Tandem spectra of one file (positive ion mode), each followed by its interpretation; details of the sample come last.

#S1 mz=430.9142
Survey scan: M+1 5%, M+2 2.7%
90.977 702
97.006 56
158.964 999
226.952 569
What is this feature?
Likely salt cluster ion: C6H6O12Na7+. Confidence 0.84. Eluted at 16.1 min. Energy setting: 27.5.

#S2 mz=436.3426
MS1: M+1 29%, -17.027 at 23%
57.071 181 C4H9+
69.879 42
71.086 283 C5H11+
89.060 93
96.922 234
97.009 90
102.128 74
106.951 93
113.133 85 C8H17+
149.024 999 C8H5O3+
164.921 173
167.034 278 C8H7O4+
173.185 42
191.070 198 C11H11O3+
205.967 46
209.081 195 C11H13O4+
232.897 66
232.908 219
251.304 37
350.226 39
What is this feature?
Tentatively Diisononyl phthalate, CC(C)CCCCCCOC(=O)c1ccccc1C(=O)OCCCCCCC(C)C or a related isomer (C26H42O4, [M+NH4]+). Class: Benzene and substituted derivatives. Confidence 0.57. Eluted at 16.1 min. Energy setting: 27.5.
Possible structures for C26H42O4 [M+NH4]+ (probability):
- Diisononyl phthalate, CC(C)CCCCCCOC(=O)c1ccccc1C(=O)OCCCCCCC(C)C (33%)
- Dinonyl phthalate, CCCCCCCCCOC(=O)c1ccccc1C(=O)OCCCCCCCCC (7%)
- Octyl decyl phthalate, CCCCCCCCCCOC(=O)c1ccccc1C(=O)OCCCCCCCC (4%)
- none of these (56%)

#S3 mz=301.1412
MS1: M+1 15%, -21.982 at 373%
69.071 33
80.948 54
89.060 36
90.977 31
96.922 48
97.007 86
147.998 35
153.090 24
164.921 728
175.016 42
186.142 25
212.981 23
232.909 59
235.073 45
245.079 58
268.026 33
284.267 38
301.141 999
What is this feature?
Best ion formula, uncertain: C16H22NaO4+. A better scan would help confirm this. Eluted at 16.1 min. Energy setting: 27.5.

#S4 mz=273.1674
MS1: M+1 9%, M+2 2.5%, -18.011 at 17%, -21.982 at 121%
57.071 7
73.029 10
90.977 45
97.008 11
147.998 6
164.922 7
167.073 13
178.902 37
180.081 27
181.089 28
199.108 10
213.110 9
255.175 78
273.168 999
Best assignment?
The ion is C12H26NaO5+. This ion alone may not settle the call. Eluted at 16.1 min. Energy setting: 27.5.

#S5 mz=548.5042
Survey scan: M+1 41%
57.071 66 C4H9+
71.086 68 C5H11+
85.102 51 C6H13+
97.006 57
107.050 846 C7H7O+
149.060 999 C9H9O2+
163.112 112 C11H15O+
167.071 254 C9H11O3+
205.123 39
216.923 44
226.952 38
227.128 130
Annotation?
Likely Irganox 1076, CCCCCCCCCCCCCCCCCCOC(=O)CCc1cc(C(C)(C)C)c(O)c(C(C)(C)C)c1 or a close isomer (C35H62O3, [M+NH4]+). Class: Fatty Acyls. Confidence 0.83. Eluted at 16.1 min. Energy setting: 27.5.
Possible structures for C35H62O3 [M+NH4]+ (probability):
- Irganox 1076, CCCCCCCCCCCCCCCCCCOC(=O)CCc1cc(C(C)(C)C)c(O)c(C(C)(C)C)c1 (83%)
- none of these (17%)

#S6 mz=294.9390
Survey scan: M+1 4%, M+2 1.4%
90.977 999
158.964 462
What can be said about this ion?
Reads as inorganic or metal-containing ion. Confidence 0.80. Eluted at 16.2 min. Energy setting: 27.5.

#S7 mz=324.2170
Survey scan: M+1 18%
57.071 334 C4H9+
59.050 334 C3H7O+
74.097 132
80.949 163
87.045 156 C4H7O2+
89.060 999
97.007 963
101.060 549 C5H9O2+
101.097 293 C6H13O+
105.067 113
117.091 138 C6H13O2+
120.003 132
128.954 170
145.123 449 C8H17O2+ loss of C10H13NO2
149.024 908 C8H5O3+ loss of C10H25NO
176.176 113
209.081 213 C11H13O4+ loss of C7H17N
228.931 171
232.031 142
280.890 145
Best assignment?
Tentatively Dipentyl phthalate, CCCCCOC(=O)c1ccccc1C(=O)OCCCCC or a related isomer (C18H26O4, [M+NH4]+). Confidence 0.56. Eluted at 16.2 min. Energy setting: 27.5.

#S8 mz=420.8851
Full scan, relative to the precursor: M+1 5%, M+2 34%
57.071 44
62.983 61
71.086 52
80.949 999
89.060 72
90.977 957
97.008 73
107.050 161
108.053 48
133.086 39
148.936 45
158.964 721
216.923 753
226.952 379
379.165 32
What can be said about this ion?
Reads as inorganic or metal-containing ion. Confidence 0.80. Eluted at 16.2 min. Energy setting: 27.5.

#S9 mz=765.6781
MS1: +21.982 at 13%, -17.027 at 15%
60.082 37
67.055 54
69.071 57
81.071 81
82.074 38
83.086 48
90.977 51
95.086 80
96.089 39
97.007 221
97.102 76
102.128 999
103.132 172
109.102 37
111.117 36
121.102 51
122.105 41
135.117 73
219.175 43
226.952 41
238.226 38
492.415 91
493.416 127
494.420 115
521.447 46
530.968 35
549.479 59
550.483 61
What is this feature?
By mass alone: 135.117 C10H15+, 121.102 C9H13+, 102.128 C6H16N+, 97.102 C7H13+, 95.086 C7H11+, 81.071 C6H9+, 69.071 C5H9+, 67.055 C5H7+. No confident formula. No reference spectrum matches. Eluted at 16.2 min. Energy setting: 27.5.

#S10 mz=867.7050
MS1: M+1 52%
67.055 20 C5H7+
67.941 11
69.071 14 C5H9+
81.071 34 C6H9+
83.086 28 C6H11+
85.102 11
95.086 41 C7H11+
97.102 19 C7H13+
109.102 26 C8H13+
121.102 15 C9H13+
123.117 17 C9H15+
135.117 16 C10H15+
291.194 22 C16H28NaO3+
293.209 32 C16H30NaO3+
319.225 282 C18H32NaO3+
321.240 25 C18H34NaO3+
549.489 52
550.492 51
571.469 15
575.504 23
576.508 49
577.519 18 C35H70NaO4+
578.523 36
585.449 42 C35H62NaO5+
589.485 13
611.466 239 C37H64NaO5+
613.481 173 C37H66NaO5+
867.706 999 C53H96NaO7+ precursor
What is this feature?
Best ion formula, uncertain: C53H96NaO7+. Eluted at 16.2 min. Energy setting: 27.5.

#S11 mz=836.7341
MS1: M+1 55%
67.055 153 C5H7+
69.071 177 C5H9+
71.086 211 C5H11+
81.071 325 C6H9+
83.086 248 C6H11+
85.102 108 C6H13+
95.086 420 C7H11+
97.007 125
97.102 223 C7H13+
109.102 331 C8H13+
111.117 119 C8H15+
121.102 131 C9H13+
123.117 185 C9H15+
127.112 141 C8H15O+
135.117 178 C10H15+
137.133 129 C10H17+
217.195 115 C16H25+
235.206 106 C16H27O+
237.222 132 C16H29O+
271.227 108 C16H31O3+
311.259 100 C19H35O3+
313.274 124 C19H37O3+
521.458 190 C33H61O4+
523.473 205 C33H63O4+
549.489 999 C35H65O4+
563.468 896 C35H63O5+
565.484 347 C35H65O5+
591.499 107 C37H67O5+
Which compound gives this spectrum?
Best ion formula, uncertain: C51H98NO7+. Eluted at 16.2 min. Energy setting: 27.5.

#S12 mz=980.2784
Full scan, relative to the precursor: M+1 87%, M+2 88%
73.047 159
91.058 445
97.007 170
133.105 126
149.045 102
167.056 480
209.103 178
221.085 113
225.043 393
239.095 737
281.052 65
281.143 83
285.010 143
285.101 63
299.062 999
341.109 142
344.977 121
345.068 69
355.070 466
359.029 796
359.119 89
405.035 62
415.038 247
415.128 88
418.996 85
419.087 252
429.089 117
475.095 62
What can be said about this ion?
Reads as siloxane background ion. Confidence 0.95. Eluted at 16.2 min. Energy setting: 27.5.

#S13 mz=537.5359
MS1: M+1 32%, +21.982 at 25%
281.296 272 C18H37N2+
282.280 999 C18H36NO+
299.062 50
299.306 328 C18H39N2O+
300.062 36
Best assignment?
Likely N-[2-(hexadecanoylamino)ethyl]hexadecanamide, CCCCCCCCCCCCCCCC(=O)NCCNC(=O)CCCCCCCCCCCCCCC or a close isomer (C34H68N2O2, [M+H]+). Class: Fatty Acyls. Confidence 0.73. Eluted at 16.2 min. Energy setting: 27.5.
Possible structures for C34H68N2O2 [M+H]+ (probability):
- N-[2-(hexadecanoylamino)ethyl]hexadecanamide, CCCCCCCCCCCCCCCC(=O)NCCNC(=O)CCCCCCCCCCCCCCC (73%)
- 2-hexyl-N-[2-(2-hexyldecanoylamino)ethyl]decanamide, CCCCCCCCC(CCCCCC)C(=O)NCCNC(=O)C(CCCCCC)CCCCCCCC (4%)
- none of these (23%)

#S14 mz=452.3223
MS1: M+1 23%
57.071 117 C4H9+ (piece *CCCC)
69.898 36
73.066 45 C4H9O+ (piece *OCCCC)
89.060 999 C4H9O2+
97.008 173
101.097 94 C6H13O+ (piece *CCOCCCC)
107.071 169 C4H11O3+
111.044 56 C6H7O2+
121.123 42
133.086 481 C6H13O3+
145.123 702 C8H17O2+ (piece *CCOCCOCCCC)
149.024 46 C8H5O3+
149.118 143 C7H17O3+
151.097 80 C6H15O4+
155.071 656 C8H11O3+
157.086 175 C8H13O3+
163.133 914 C8H19O3+ (piece *OCCOCCOCCCC)
173.081 102 C8H13O4+
177.113 117 C8H17O4+
195.123 51 C8H19O5+
217.107 250 C10H17O5+
239.149 343 C10H23O6+
255.160 156
261.134 82
315.218 39
317.197 282
340.774 37
355.274 38
What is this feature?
[M+NH4]+ of C22H42O8, probably Bis[2-(2-butoxyethoxy)ethyl] hexandioate, CCCCOCCOCCOC(=O)CCCCC(=O)OCCOCCOCCCC. Confidence 0.72. Eluted at 16.2 min. Energy setting: 27.5.
Possible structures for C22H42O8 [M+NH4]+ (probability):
- Bis[2-(2-butoxyethoxy)ethyl] hexandioate, CCCCOCCOCCOC(=O)CCCCC(=O)OCCOCCOCCCC (72%)
- none of these (28%)

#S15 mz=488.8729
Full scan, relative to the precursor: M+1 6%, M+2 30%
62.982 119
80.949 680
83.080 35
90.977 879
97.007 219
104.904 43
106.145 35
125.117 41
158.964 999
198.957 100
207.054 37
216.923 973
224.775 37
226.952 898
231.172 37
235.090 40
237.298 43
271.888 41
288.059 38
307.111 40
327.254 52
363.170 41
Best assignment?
Reads as inorganic or metal-containing ion. Confidence 0.80. Eluted at 16.2 min. Energy setting: 27.5.

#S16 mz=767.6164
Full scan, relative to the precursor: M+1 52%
57.071 20 C4H9+
67.055 30 C5H7+
69.071 37 C5H9+
74.097 66
81.071 59 C6H9+
83.086 54 C6H11+
95.086 56 C7H11+
97.008 35
97.102 38 C7H13+
107.086 23 C8H11+
109.102 25 C8H13+
121.102 47 C9H13+
123.117 24 C9H15+
135.117 51 C10H15+
163.148 24 C12H19+
216.923 21
237.222 29 C16H29O+
463.379 46
485.361 42 C29H50NaO4+
491.411 192
513.393 252 C31H54NaO4+
519.442 46
541.424 47 C33H58NaO4+
547.473 80
569.455 95 C35H62NaO4+ loss of C12H22O2
575.504 37
597.487 34 C37H66NaO4+ loss of C10H18O2
767.617 999 C47H84NaO6+ precursor
Annotation?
Best ion formula, uncertain: C47H84NaO6+. Eluted at 16.2 min. Energy setting: 27.5.

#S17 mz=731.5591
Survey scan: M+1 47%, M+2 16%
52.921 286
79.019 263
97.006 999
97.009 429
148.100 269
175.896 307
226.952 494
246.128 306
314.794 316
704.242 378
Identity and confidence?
The ion is C43H80KO6+. This ion alone may not settle the call. Some main peaks are unassigned, so the spectrum may be mixed. Eluted at 16.2 min. Energy setting: 27.5.

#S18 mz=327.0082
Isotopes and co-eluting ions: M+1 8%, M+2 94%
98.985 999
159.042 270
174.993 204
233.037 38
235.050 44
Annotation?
Best ion formula, uncertain: C9H19Cl3O4P+. Eluted at 16.2 min. Energy setting: 27.5.

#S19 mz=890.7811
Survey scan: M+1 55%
67.055 582 C5H7+
69.071 425 C5H9+
71.086 268 C5H11+
81.071 916 C6H9+
83.086 692 C6H11+
95.086 999 C7H11+
97.008 582
97.102 603 C7H13+
107.086 296 C8H11+
109.102 705 C8H13+
111.117 361 C8H15+
121.102 474 C9H13+
123.117 346 C9H15+
135.117 430 C10H15+
137.133 272 C10H17+
226.952 238
237.222 265 C16H29O+
265.253 302 C18H33O+
547.471 376
549.486 378
573.489 420 C37H65O4+
575.503 888
577.516 275
591.499 743 C37H67O5+
599.504 335
601.521 425 C39H69O4+
603.535 328 C39H71O4+
619.528 392
What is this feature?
Likely formula C55H100O7 ([M+NH4]+, ion C55H104NO7+). Class: Glycerolipids. Confidence 0.92. Eluted at 16.3 min. Energy setting: 27.5.

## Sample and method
Organism: Homo sapiens
Acquired on: Thermo Q Exactive Orbitrap
Treatment: adipogenic differentiation cocktail
Method: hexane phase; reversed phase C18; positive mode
Strain: TERT-hWA
Extract: hexane phase
Time: day 12
Material: Adipocyte spheroids
Data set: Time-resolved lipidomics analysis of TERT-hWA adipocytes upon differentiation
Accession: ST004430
